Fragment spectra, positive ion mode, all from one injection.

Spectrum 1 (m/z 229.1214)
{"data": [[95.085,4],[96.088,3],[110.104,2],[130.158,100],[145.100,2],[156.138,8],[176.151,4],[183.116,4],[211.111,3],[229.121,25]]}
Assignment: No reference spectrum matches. Formula: undetermined. Fragments with one fitting formula: 156.138 C9H18NO+. Eluted at 594 s.

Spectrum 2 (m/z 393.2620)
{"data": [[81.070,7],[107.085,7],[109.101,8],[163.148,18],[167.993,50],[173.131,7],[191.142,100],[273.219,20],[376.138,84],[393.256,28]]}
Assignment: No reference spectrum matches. Formula: undetermined. Fragments with one fitting formula: 163.148 C12H19+, 109.101 C8H13+, 107.085 C8H11+, 81.070 C6H9+. Eluted at 596 s.

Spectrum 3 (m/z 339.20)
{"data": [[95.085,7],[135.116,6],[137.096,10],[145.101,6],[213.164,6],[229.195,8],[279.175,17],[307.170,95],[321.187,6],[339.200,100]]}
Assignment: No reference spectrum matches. Formula: undetermined. Fragments with one fitting formula: 145.101 C11H13+, 137.096 C9H13O+, 135.116 C10H15+, 95.085 C7H11+. Eluted at 599 s.

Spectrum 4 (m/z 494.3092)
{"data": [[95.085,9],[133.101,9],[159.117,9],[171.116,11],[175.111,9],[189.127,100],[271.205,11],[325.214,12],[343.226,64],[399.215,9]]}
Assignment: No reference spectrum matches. Formula: undetermined. Fragments with one fitting formula: 171.116 C13H15+, 133.101 C10H13+, 95.085 C7H11+. Eluted at 603 s.

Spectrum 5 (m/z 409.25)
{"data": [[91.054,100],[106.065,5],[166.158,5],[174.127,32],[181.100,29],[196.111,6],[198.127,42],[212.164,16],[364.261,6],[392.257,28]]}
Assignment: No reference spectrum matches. Formula: undetermined. Fragments with one fitting formula: 174.127 C12H16N+, 91.054 C7H7+. Possible markers: 91.054 (benzyl or tropylium). Eluted at 603 s.

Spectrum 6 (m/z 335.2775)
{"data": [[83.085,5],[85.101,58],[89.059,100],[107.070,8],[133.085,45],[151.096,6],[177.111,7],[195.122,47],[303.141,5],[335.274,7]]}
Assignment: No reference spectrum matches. Formula: undetermined. Fragments with one fitting formula: 151.096 C6H15O4+, 133.085 C6H13O3+, 107.070 C4H11O3+, 89.059 C4H9O2+, 85.101 C6H13+, 83.085 C6H11+. Possible markers: 133.085 (polyethylene glycol unit), 89.059 (polyethylene glycol unit). Eluted at 607 s.

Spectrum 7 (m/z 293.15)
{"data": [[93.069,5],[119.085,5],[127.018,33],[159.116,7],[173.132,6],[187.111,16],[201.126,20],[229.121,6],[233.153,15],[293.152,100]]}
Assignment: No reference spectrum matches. Formula: undetermined. Fragments with one fitting formula: 173.132 C13H17+, 159.116 C12H15+, 119.085 C9H11+, 93.069 C7H9+. Eluted at 609 s.

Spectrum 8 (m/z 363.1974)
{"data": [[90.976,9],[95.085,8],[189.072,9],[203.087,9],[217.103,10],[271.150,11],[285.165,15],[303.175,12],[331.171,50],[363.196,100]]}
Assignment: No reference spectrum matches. Formula: undetermined. Fragments with one fitting formula: 95.085 C7H11+. Eluted at 610 s.

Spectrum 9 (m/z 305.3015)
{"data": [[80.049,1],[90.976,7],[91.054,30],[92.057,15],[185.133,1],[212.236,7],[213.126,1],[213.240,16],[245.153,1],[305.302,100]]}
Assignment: The ion is C21H38N+. What was isolated is the M+1 isotope of that ion. Eluted at 612 s.

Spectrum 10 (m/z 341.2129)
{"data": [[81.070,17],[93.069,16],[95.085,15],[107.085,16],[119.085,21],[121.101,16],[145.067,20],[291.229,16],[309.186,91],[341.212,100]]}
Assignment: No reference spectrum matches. Formula: undetermined. Fragments with one fitting formula: 121.101 C9H13+, 119.085 C9H11+, 107.085 C8H11+, 95.085 C7H11+, 93.069 C7H9+, 81.070 C6H9+. Eluted at 615 s.

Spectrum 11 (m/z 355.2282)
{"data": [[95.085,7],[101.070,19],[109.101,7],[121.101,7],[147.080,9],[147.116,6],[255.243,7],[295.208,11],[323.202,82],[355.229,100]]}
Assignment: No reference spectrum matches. Formula: undetermined. Fragments with one fitting formula: 147.116 C11H15+, 121.101 C9H13+, 109.101 C8H13+, 101.070 C4H9N2O+, 95.085 C7H11+. Eluted at 615 s.

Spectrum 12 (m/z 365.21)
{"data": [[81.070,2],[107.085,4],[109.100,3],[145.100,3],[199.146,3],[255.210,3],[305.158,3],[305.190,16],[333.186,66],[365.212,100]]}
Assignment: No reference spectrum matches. Formula: undetermined. Fragments with one fitting formula: 107.085 C8H11+. Eluted at 616 s.

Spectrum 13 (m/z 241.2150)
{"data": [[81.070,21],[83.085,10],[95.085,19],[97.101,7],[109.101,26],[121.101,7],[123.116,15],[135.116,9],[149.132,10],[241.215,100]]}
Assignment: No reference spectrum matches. Formula: undetermined. Fragments with one fitting formula: 123.116 C9H15+, 109.101 C8H13+, 97.101 C7H13+, 95.085 C7H11+, 83.085 C6H11+, 81.070 C6H9+. Eluted at 616 s.

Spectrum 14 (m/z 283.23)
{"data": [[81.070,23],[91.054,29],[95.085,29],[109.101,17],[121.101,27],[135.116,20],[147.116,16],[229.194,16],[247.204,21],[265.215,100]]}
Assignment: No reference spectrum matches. Formula: undetermined. Fragments with one fitting formula: 81.070 C6H9+. Eluted at 617 s.

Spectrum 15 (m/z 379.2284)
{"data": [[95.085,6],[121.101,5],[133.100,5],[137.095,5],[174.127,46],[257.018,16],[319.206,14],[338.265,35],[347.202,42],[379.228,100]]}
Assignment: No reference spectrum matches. Formula: undetermined. Fragments with one fitting formula: 174.127 C12H16N+, 137.095 C9H13O+, 133.100 C10H13+, 121.101 C9H13+, 95.085 C7H11+. Eluted at 620 s.

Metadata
Source given for the study: environmental samples
Mass spectrometer: Q Exactive
Study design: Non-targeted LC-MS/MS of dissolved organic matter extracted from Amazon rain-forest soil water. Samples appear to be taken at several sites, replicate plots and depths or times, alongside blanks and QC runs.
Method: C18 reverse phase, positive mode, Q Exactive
Material: soil dissolved organic matter
Extract: solid phase extraction (PPL), methanol
Setting: Amazon rain-forest soil
Study: Soil DOM
Accession: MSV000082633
